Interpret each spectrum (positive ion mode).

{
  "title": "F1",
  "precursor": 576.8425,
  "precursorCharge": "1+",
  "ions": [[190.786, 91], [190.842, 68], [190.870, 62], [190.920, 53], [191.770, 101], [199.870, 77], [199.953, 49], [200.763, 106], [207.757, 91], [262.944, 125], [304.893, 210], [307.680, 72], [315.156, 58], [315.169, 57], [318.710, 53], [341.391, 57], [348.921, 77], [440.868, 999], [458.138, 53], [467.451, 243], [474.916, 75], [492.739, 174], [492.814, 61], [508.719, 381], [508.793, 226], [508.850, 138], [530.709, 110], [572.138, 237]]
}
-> Likely inorganic or metal-containing ion. Estimated probability 0.65. RT = 55 s

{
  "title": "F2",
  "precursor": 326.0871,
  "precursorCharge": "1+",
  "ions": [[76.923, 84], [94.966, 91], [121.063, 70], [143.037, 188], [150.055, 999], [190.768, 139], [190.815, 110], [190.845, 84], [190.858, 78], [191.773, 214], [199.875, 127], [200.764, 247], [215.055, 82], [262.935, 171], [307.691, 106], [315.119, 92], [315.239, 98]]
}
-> Losses from the precursor: C6H8O6 to 150.055. Ion formula probably C14H16NO8+. A better scan would help confirm this. RT = 68 s

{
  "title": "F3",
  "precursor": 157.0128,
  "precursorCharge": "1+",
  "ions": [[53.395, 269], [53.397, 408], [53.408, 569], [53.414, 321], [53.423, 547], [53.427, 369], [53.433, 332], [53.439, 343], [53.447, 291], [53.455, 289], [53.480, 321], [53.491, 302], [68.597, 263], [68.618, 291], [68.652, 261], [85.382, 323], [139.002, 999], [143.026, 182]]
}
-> Losses from the precursor: H2O to 139.002. Composition C6H5O5+; not identified further. A better scan would help confirm this. Much of the strong signal is not assigned to this ion. RT = 81 s

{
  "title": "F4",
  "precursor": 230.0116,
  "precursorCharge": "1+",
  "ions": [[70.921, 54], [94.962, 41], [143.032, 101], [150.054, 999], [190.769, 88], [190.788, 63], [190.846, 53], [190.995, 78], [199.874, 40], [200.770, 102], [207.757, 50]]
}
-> Losses from the precursor: SO3 to 150.054. Ion formula probably C8H8NO5S+. Estimated probability 0.79. RT = 130 s

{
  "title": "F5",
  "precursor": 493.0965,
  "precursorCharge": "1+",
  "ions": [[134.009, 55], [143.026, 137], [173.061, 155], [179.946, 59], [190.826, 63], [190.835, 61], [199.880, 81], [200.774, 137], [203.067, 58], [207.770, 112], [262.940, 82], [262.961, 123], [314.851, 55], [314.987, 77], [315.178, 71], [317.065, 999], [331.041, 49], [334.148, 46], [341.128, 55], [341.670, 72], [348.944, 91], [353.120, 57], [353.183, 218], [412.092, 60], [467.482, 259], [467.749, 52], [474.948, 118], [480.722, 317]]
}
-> Losses from the precursor: C6H8O6 to 317.065. Ion formula probably C22H21O13+. Much of the strong signal is not assigned to this ion. RT = 250 s

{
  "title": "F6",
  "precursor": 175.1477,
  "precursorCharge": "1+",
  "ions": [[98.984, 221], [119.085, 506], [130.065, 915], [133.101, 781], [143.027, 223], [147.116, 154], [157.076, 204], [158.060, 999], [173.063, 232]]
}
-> Losses from the precursor: C2H4 to 147.116, C3H6 to 133.101, C4H8 to 119.085. Composition C13H19+; not identified further. A better scan would help confirm this. Much of the strong signal is not assigned to this ion. RT = 295 s

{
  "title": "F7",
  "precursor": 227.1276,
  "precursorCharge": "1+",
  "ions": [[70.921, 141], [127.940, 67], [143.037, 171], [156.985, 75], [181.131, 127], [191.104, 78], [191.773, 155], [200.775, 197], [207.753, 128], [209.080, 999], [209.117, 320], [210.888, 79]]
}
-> Losses from the precursor: H2O to 209.117. Ion formula probably C12H19O4+. Much of the strong signal is not assigned to this ion. RT = 299 s

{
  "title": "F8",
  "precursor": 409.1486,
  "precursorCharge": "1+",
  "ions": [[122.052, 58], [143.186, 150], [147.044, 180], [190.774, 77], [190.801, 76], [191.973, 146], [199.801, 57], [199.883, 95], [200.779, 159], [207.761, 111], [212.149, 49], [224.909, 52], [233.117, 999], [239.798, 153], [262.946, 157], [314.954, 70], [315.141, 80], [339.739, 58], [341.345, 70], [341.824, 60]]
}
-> Losses from the precursor: C6H8O6 to 233.117. Ion formula probably C20H25O9+. Estimated probability 0.61. RT = 349 s

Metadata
Source: Homo sapiens
MS platform: LTQ Orbitrap
Treatment: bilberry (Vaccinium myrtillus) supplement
Method: positive ionization, DDA, LTQ Orbitrap
Time: 120 min
Material: urine
Title: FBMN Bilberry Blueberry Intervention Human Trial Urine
